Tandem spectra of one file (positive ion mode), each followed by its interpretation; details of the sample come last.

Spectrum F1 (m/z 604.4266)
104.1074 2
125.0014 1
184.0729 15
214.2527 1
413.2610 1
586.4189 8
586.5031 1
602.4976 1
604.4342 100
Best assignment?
Likely the lipid LPC 24:2 (C32H62NO7P, [M+H]+). Estimated probability 0.81. RT 3.7 min.
Peak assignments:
- 604.4342 C32H63NO7P+ (precursor)
- 586.4189 C32H61NO6P+ (loss of H2O)
- 214.2527 C14H32N+
- 184.0729 C5H15NO4P+
- 104.1074 C5H14NO+

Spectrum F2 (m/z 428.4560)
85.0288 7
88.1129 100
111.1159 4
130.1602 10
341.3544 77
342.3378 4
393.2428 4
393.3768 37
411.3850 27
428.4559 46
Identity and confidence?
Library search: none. No formula scored well. Low-mass fragments fit 88.1129 C5H14N+, 85.0288 C4H5O2+. RT 3.9 min.

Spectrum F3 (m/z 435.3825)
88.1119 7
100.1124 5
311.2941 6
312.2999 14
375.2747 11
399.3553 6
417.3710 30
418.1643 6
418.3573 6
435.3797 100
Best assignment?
Ion formula probably C28H51O3+. RT 4.0 min.

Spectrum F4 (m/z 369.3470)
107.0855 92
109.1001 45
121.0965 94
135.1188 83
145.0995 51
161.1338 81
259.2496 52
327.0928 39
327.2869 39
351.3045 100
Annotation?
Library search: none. No formula scored well. Low-mass fragments fit 121.0965 C4H13N2O2+, 107.0855 C8H11+. RT 4.1 min.

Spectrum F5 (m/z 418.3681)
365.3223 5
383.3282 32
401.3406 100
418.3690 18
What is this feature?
[M+NH4]+ of C27H44O2; best candidate, uncertain: 7-Oxocholesterol, CC(C)CCCC(C)C1CCC2C3C(=O)C=C4CC(O)CCC4(C)C3CCC12C. Estimated probability 0.52. RT 4.2 min.
Peak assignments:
- 418.3690 C27H48NO2+ (precursor)
- 401.3406 C27H45O2+ (loss of NH3)
- 383.3282 C27H43O+ (loss of H2O + NH3)
- 365.3223 C27H41+ (loss of 2 H2O + NH3)
Candidates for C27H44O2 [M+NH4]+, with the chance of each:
- 7-Oxocholesterol, CC(C)CCCC(C)C1CCC2C3C(=O)C=C4CC(O)CCC4(C)C3CCC12C: 0.52
- CC(C)CCCC(C)C1CCC2C3CC(O)C4=CC(=O)CCC4(C)C3CCC12C: 0.11
- CC(C)CCCC(C)C1CCC2C3CCC45OC4C(=O)CCC5(C)C3CCC12C: 0.06
- CC(C)CCCC(C)C1CCC2C3CC(O)=C4CC5OC5CC4(C)C3CCC12C: 0.03
- other: 0.28

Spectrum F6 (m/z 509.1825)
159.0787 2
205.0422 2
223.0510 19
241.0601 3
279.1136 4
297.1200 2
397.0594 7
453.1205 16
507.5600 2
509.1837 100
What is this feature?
Reads as metal adduct ion. Estimated probability 0.66. RT 4.7 min.

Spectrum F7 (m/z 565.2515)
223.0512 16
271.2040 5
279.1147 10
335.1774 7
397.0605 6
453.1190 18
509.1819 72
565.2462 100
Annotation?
Ion formula probably C29H43O7P2+. Estimated probability 0.58. RT 4.7 min.
Peak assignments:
- 565.2462 C29H43O7P2+ (precursor)
- 509.1819 C25H35O7P2+ (loss of C4H8)
- 453.1190 C21H27O7P2+ (loss of C8H16)
- 397.0605 C17H19O7P2+ (loss of C12H24)
- 271.2040 C19H27O+
- 223.0512 C11H12O3P+

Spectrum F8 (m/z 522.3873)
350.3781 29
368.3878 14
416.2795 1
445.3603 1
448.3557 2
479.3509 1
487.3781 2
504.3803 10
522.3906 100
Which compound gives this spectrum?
A weak lead: LPE O-22:1, C27H56NO6P, [M+H]+. This scan alone may not settle the call. Estimated probability 0.67. RT 4.8 min.
Peak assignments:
- 522.3906 C27H57NO6P+ (precursor)
- 504.3803 C27H55NO5P+ (loss of H2O)
- 479.3509 C25H52O6P+ (loss of C2H5N)
- 448.3557 C24H51NO4P+ (loss of C3H6O2)
- 368.3878 C24H50NO+ (loss of C3H7O5P)
- 350.3781 C24H48N+ (loss of C3H9O6P)

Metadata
Organism: Homo sapiens
Study design: Lipidomics of retinal exudates in Coats disease, comparing subretinal fluid and cyst/blood-derived material with plasma from patients and a control. Pooled plasma, lipid standards and experiment pools serve as quality and reference samples.
Sample metadata: clinical group: Coats disease
Title: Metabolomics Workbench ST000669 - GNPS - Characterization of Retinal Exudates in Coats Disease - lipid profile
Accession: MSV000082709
